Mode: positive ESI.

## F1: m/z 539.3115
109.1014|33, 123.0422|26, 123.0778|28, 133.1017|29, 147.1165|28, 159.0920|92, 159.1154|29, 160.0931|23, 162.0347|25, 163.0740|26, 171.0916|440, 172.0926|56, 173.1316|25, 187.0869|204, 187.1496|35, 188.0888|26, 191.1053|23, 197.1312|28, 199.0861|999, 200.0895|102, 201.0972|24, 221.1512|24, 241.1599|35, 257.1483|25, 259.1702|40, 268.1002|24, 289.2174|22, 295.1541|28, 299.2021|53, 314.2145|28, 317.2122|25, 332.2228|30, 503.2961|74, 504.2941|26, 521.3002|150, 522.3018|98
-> Precursor loses H2O to 521.3002. By mass alone: 171.0916 C11H11N2+. Formula: undetermined. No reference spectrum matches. Retention 4.0 min.

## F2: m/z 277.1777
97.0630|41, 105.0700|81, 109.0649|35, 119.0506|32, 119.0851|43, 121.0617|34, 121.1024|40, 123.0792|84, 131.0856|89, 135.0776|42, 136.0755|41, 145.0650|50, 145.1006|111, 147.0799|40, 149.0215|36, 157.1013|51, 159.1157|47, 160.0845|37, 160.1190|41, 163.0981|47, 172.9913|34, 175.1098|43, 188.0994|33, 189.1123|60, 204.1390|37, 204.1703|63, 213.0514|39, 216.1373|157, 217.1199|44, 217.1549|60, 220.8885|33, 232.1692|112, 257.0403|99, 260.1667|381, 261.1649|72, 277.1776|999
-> Precursor loses C2H4O2 to 217.1549. By mass alone: 145.1006 C11H13+, 119.0851 C9H11+, 109.0649 C7H9O+. Formula: undetermined. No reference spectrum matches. Retention 3.8 min.

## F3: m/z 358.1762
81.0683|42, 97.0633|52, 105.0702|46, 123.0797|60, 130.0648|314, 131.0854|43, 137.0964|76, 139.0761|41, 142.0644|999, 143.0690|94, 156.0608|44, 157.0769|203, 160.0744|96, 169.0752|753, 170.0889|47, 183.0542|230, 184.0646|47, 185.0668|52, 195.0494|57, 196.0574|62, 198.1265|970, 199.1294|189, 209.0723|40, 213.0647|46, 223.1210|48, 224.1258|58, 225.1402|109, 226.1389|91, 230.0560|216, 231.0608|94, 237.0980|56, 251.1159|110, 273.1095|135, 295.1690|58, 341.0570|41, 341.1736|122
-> [M+H]+ of C19H23N3O4; best candidate, uncertain: Terezine E, CC(C)=CCc1cccc2c(CC(=NO)C(=O)NC(C)C(=O)O)c[nH]c12. Retention 4.3 min.
Annotated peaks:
  341.1736: C19H23N3O3+•
  273.1095: C14H15N3O3+•
  230.0560: C11H8N3O3+ (C8H16O lost)
  213.0647: C12H9N2O2+ (C7H15NO2 lost)
  198.1265: C14H16N+ (C5H8N2O4 lost)
  183.0542: C11H7N2O+ (C8H17NO3 lost)
  169.0752: C11H9N2+ (C8H15NO4 lost)
  160.0744: C10H10NO+ (C9H14N2O3 lost)
  142.0644: C10H8N+
  137.0964: C9H13O+
  131.0854: C10H11+
  130.0648: C9H8N+
  123.0797: C8H11O+
  105.0702: C8H9+
Candidates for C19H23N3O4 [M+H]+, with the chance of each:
  51% Terezine E, CC(C)=CCc1cccc2c(CC(=NO)C(=O)NC(C)C(=O)O)c[nH]c12
  49% none of these

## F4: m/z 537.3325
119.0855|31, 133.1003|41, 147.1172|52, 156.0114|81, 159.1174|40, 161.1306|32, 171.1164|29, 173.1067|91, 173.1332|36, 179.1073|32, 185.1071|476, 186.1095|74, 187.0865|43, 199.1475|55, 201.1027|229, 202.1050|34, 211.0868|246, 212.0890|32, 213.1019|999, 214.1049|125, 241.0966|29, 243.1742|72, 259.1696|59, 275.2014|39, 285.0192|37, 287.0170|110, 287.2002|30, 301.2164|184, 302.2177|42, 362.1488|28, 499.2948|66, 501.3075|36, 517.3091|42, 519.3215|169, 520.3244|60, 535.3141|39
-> Precursor loses H2O to 519.3215. By mass alone: 173.1067 C11H13N2+. Formula: undetermined. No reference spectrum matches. Retention 4.3 min.

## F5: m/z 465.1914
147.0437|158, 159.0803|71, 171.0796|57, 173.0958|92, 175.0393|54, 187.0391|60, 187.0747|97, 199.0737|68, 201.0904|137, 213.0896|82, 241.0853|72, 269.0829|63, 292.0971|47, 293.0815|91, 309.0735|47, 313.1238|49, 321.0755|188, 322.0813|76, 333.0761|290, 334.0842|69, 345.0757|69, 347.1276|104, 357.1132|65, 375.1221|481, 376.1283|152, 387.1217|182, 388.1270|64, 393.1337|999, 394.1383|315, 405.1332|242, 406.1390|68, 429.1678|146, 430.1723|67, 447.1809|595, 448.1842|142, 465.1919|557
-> Tentative composition C27H29O7+. Retention 4.3 min.
Annotated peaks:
  465.1919: precursor
  447.1809: C27H27O6+ (H2O lost)
  429.1678: C27H25O5+ (2 H2O lost)
  405.1332: C24H21O6+ (C3H8O lost)
  393.1337: C23H21O6+ (C4H8O lost)
  387.1217: C24H19O5+ (C3H10O2 lost)
  375.1221: C23H19O5+ (C4H10O2 lost)
  347.1276: C22H19O4+ (C5H10O3 lost)
  333.0761: C20H13O5+ (C7H16O2 lost)
  321.0755: C19H13O5+ (C8H16O2 lost)
  241.0853: C15H13O3+
  213.0896: C14H13O2+
  201.0904: C13H13O2+
  187.0747: C12H11O2+
  187.0391: C11H7O3+
  175.0393: C10H7O3+
  173.0958: C12H13O+
  171.0796: C12H11O+
  159.0803: C11H11O+
  147.0437: C9H7O2+

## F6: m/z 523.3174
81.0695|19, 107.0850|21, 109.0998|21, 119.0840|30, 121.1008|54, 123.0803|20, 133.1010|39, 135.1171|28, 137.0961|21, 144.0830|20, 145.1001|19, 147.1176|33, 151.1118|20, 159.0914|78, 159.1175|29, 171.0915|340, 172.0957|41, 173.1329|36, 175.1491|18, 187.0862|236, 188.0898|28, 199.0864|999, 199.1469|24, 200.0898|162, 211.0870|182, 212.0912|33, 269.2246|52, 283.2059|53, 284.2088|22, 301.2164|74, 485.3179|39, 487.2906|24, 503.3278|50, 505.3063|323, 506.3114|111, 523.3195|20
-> Tentative composition C31H43N2O5+. Another ion of the same compound would help confirm this. Retention 4.4 min.
Annotated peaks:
  523.3195: precursor
  505.3063: C31H41N2O4+ (H2O lost)
  301.2164: C20H29O2+
  283.2059: C20H27O+
  211.0870: C13H11N2O+
  199.0864: C12H11N2O+
  187.0862: C11H11N2O+
  171.0915: C11H11N2+
  159.0914: C10H11N2+
  121.1008: C9H13+

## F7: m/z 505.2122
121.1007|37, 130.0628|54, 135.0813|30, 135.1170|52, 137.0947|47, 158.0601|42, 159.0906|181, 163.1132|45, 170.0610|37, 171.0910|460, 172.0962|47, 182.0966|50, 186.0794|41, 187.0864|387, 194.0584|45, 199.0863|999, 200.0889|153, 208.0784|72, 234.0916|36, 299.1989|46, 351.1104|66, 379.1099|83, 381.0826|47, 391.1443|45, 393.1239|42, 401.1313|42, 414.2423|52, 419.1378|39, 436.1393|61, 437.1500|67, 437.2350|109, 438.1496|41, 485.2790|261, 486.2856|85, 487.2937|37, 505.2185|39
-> By mass alone: 171.0910 C11H11N2+, 135.1170 C10H15+. Formula: undetermined. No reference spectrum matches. Retention 4.6 min.

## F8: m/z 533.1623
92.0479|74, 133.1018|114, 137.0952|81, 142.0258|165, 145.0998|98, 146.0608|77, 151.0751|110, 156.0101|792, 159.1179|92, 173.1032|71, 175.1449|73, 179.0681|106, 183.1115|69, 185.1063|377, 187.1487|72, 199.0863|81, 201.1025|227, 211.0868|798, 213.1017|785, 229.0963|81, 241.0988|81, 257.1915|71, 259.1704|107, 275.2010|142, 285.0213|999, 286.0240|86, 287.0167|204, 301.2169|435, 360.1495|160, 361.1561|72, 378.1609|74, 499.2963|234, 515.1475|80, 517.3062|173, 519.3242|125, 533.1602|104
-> By mass alone: 173.1032 C6H13N4O2+, 151.0751 C9H11O2+. Formula: undetermined. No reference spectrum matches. Retention 4.3 min.

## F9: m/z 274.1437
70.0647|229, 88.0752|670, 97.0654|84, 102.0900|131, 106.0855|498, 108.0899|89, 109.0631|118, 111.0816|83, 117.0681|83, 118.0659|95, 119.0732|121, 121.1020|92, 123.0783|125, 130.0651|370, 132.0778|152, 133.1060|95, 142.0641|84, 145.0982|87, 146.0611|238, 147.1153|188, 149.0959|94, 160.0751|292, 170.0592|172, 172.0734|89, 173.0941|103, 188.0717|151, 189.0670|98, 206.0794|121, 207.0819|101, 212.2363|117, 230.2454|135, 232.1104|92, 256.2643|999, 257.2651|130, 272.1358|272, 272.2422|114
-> Likely formula C16H19NO3 ([M+H]+, ion C16H20NO3+). Retention 4.1 min.

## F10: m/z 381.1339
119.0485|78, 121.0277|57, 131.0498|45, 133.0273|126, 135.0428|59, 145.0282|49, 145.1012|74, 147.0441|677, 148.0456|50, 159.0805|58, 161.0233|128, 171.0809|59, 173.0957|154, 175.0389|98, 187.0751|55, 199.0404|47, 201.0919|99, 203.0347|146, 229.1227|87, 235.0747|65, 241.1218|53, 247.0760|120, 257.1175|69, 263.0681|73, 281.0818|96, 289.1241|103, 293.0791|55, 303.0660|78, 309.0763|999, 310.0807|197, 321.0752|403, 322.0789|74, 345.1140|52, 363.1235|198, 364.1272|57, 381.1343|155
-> Likely calcium adduct ion: CaC15H30O6Cl+. Retention 4.0 min.

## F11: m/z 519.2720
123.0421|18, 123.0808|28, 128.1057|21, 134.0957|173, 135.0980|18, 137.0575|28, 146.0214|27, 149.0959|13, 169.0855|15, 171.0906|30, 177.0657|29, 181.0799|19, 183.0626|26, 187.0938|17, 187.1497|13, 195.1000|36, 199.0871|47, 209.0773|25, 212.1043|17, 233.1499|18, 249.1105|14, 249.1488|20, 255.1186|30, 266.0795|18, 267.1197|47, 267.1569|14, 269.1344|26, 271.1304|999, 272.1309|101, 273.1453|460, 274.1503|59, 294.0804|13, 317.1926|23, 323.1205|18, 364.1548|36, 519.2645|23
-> Tentative composition C30H40NaO6+. Retention 4.1 min.
Annotated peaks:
  273.1453: C15H22NaO3+
  271.1304: C15H20NaO3+
  267.1197: C12H20NaO5+

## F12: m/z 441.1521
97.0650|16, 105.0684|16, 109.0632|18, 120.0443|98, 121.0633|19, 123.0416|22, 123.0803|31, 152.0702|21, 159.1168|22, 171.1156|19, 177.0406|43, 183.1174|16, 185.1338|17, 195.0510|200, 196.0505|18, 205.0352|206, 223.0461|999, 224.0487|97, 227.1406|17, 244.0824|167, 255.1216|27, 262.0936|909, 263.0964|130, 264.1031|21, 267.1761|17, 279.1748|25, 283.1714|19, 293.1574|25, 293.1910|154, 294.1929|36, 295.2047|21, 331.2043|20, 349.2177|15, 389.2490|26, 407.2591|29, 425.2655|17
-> Tentative composition C20H21N6O6+. Retention 3.8 min.
Annotated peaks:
  262.0936: C11H12N5O3+ (C9H9NO3 lost)
  244.0824: C11H10N5O2+ (C9H11NO4 lost)
  223.0461: C8H7N4O4+
  205.0352: C8H5N4O3+
  195.0510: C7H7N4O3+
  177.0406: C7H5N4O2+
  120.0443: C7H6NO+
Candidates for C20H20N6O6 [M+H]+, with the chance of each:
  11% CCC(NC(=O)c1cnc2nc(O)n(C)c(=O)c2n1)C(=O)Nc1ccccc1C(=O)OC (in silico)
  8% CCC(NC(=O)c1cnc2c(n1)c(=O)[nH]c(=O)n2C)C(=O)Nc1ccccc1C(=O)OC (in silico)
  81% none of these

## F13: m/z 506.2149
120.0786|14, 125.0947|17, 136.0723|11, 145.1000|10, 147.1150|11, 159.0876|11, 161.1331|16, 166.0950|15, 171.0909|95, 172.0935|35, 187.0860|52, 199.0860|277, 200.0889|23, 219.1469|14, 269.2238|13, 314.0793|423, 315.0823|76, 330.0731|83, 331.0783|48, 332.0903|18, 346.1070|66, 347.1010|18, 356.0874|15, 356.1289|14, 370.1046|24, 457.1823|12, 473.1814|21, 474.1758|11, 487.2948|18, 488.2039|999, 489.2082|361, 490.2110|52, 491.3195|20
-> Tentative composition C27H33NNaO7+. Retention 4.2 min.

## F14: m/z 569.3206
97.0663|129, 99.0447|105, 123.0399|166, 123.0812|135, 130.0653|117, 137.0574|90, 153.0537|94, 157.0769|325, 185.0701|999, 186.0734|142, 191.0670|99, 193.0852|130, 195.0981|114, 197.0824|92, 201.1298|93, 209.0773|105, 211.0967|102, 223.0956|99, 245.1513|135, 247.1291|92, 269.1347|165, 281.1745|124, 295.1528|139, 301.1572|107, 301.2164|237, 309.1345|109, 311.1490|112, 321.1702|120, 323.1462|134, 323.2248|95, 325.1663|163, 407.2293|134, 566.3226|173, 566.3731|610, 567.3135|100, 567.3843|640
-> By mass alone: 130.0653 C9H8N+. Formula: undetermined. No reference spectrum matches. Retention 3.9 min.

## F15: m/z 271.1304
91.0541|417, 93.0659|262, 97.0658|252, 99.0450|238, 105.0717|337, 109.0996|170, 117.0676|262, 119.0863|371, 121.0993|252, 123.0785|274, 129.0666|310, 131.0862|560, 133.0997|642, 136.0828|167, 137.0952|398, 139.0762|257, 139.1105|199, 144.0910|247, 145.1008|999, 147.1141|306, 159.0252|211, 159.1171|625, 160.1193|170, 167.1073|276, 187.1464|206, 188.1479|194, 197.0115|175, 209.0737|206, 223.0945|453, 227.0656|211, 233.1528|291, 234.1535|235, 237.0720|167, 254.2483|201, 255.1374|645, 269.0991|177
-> Composition C15H20NaO3+; not identified further. Retention 4.1 min.

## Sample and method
Organism: Aspergillus fimeti
Instrument: impact HD
Preparation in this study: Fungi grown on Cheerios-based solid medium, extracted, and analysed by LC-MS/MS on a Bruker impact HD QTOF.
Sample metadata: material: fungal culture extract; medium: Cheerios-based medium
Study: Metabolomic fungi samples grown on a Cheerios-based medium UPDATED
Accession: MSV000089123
